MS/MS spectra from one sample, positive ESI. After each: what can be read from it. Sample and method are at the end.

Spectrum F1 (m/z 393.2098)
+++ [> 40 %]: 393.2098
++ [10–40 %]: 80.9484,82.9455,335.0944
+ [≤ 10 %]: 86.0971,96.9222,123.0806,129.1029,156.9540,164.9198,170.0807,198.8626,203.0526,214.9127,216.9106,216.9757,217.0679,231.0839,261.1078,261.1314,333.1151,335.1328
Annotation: By mass alone: 86.0971 C5H12N+. No confident formula. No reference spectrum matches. Retention time: 0.8 min.

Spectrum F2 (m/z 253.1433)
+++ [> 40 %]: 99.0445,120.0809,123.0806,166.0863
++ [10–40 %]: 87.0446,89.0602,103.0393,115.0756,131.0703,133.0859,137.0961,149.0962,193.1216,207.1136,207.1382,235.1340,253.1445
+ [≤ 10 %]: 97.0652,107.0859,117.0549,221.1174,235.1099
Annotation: Precursor loses H2O to 235.1340, CH2O2 to 207.1382, C2H4O2 to 193.1216. By mass alone: 131.0703 C6H11O3+, 120.0809 C8H10N+, 117.0549 C5H9O3+, 115.0756 C6H11O2+, 107.0859 C8H11+, 103.0393 C4H7O3+, 99.0445 C5H7O2+, 97.0652 C6H9O+, 89.0602 C4H9O2+, 87.0446 C4H7O2+. No confident formula. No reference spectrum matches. Retention time: 2.1 min.

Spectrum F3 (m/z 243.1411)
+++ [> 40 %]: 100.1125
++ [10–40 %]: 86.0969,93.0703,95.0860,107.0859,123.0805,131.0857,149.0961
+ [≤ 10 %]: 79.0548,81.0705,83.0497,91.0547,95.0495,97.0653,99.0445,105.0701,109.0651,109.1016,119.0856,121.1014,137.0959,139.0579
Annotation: By mass alone: 109.1016 C8H13+, 109.0651 C7H9O+, 107.0859 C8H11+, 99.0445 C5H7O2+, 97.0653 C6H9O+, 95.0860 C7H11+, 95.0495 C6H7O+, 93.0703 C7H9+, 83.0497 C5H7O+, 81.0705 C6H9+, 79.0548 C6H7+. No confident formula. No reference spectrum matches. Retention time: 2.1 min.

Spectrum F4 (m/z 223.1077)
+++ [> 40 %]: 120.0810 [C8H10N+],166.0863 [C9H12NO2+ loss of C2H3NO]
++ [10–40 %]: 149.0961,177.1023 [C10H13N2O+ loss of CH2O2]
+ [≤ 10 %]: 86.0969,107.0858,117.0548 [C5H9O3+],121.1013,123.0806,125.0211,131.0491,135.0808,149.0605,159.1168,163.1116,165.0909,205.1338
Annotation: Tentatively Glycyl-phenylalanine, NCC(=O)NC(Cc1ccccc1)C(=O)O or a related isomer (C11H14N2O3, [M+H]+). Likely class: Carboxylic acids and derivatives. Retention time: 2.4 min.
Chance of each structure for C11H14N2O3 [M+H]+: Glycyl-phenylalanine, NCC(=O)NC(Cc1ccccc1)C(=O)O 37%; something else 63%

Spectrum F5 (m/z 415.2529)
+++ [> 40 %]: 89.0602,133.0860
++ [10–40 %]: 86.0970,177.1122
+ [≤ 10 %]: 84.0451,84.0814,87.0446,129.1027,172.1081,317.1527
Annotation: By mass alone: 89.0602 C4H9O2+, 87.0446 C4H7O2+, 86.0970 C5H12N+. No confident formula. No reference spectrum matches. Retention time: 3.5 min.

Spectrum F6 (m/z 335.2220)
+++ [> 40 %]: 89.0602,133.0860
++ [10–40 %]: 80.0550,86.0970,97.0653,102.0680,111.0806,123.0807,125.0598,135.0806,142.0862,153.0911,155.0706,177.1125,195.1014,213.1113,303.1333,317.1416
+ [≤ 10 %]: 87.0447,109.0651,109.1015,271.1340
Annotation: By mass alone: 155.0706 C8H11O3+, 142.0862 C7H12NO2+, 125.0598 C7H9O2+, 111.0806 C7H11O+, 109.1015 C8H13+, 109.0651 C7H9O+, 97.0653 C6H9O+, 89.0602 C4H9O2+, 87.0447 C4H7O2+, 86.0970 C5H12N+. No confident formula. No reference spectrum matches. Retention time: 4.4 min.

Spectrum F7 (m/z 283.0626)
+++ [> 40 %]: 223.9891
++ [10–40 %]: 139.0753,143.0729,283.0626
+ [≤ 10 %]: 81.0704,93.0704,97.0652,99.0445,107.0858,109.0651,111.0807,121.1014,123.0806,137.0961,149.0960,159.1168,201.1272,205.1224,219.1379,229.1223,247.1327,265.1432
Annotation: Precursor loses C3H9N to 223.9891. By mass alone: 111.0807 C7H11O+, 109.0651 C7H9O+, 97.0652 C6H9O+. No confident formula. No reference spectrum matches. Retention time: 5.4 min.

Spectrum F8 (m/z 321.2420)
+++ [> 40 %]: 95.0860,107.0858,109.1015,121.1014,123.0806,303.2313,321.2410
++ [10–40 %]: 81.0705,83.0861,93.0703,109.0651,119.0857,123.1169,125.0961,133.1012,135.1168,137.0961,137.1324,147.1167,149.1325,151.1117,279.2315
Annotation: Precursor loses H2O to 303.2313, C2H2O to 279.2315. By mass alone: 151.1117 C10H15O+, 149.1325 C11H17+, 137.1324 C10H17+, 125.0961 C8H13O+, 123.1169 C9H15+, 119.0857 C9H11+, 109.1015 C8H13+, 109.0651 C7H9O+, 107.0858 C8H11+, 95.0860 C7H11+, 93.0703 C7H9+, 83.0861 C6H11+, 81.0705 C6H9+. No confident formula. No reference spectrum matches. Retention time: 10.4 min.

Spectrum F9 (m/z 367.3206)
+++ [> 40 %]: 95.0861 [C7H11+],109.1016 [C8H13+],123.1170 [C9H15+]
++ [10–40 %]: 81.0705 [C6H9+],83.0862 [C6H11+],85.0654 [C5H9O+],93.0703 [C7H9+],97.1018 [C7H13+],107.0859 [C8H11+],121.1015,123.0807,135.1167,137.1326 [C10H17+],149.1326 [C11H17+],151.1479 [C11H19+],177.1632 [C13H21+],293.2839 [C20H37O+ loss of C3H6O2],317.2834 [C22H37O+ loss of CH6O2],335.2946 [C22H39O2+ loss of CH4O]
+ [≤ 10 %]: 125.0964 [C8H13O+],133.1013,163.1484 [C12H19+]
Annotation: Tentatively the lipid FA 22:2;O methyl ester (C23H42O3, [M+H]+). Retention time: 11.4 min.

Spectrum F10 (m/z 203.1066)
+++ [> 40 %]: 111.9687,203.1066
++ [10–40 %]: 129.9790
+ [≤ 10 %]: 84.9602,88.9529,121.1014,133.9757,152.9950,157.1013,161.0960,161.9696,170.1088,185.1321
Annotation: Ion formula probably C13H15O2+. This ion alone may not settle the call. Much of the strong signal is not assigned to this ion. Retention time: 13.1 min.

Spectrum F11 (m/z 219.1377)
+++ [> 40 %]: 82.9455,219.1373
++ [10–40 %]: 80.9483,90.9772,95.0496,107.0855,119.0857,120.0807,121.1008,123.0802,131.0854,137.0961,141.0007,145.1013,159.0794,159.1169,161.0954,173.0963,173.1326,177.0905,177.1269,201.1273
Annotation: Precursor loses H2O to 201.1273, CH2O2 to 173.1326, C2H6O to 173.0963, C2H4O2 to 159.1169. By mass alone: 173.1326 C13H17+, 159.1169 C12H15+, 145.1013 C11H13+, 131.0854 C10H11+, 119.0857 C9H11+, 107.0855 C8H11+, 95.0496 C6H7O+. No confident formula. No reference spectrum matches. Retention time: 14.6 min.

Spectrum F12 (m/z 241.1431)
+++ [> 40 %]: 123.0806,163.0867,223.1079
++ [10–40 %]: 95.0860 [C7H11+],107.0858 [C8H11+],109.1015 [C8H13+],111.0807 [C7H11O+],119.0858 [C9H11+],121.1014,135.1169,137.0963,149.0708,151.0866,159.1170 [C12H15+ loss of CH6O4],163.1112 [C11H15O+ loss of C2H6O3],177.1272 [C12H17O+ loss of CH2O2 + H2O],183.1016 [C10H15O3+ loss of C3H6O],205.1223 [C13H17O2+ loss of 2 H2O],208.0842,211.1079,223.1327 [C13H19O3+ loss of H2O]
+ [≤ 10 %]: 93.0705 [C7H9+]
Annotation: C13H21O4+; most likely C13H20O4 as [M+H]+. No structure assigned. Retention time: 14.6 min.

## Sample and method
Source given for the study: environmental samples
Instrument: Q Exactive
Material: seawater dissolved organic matter
Extract: PPL solid-phase extraction
Study: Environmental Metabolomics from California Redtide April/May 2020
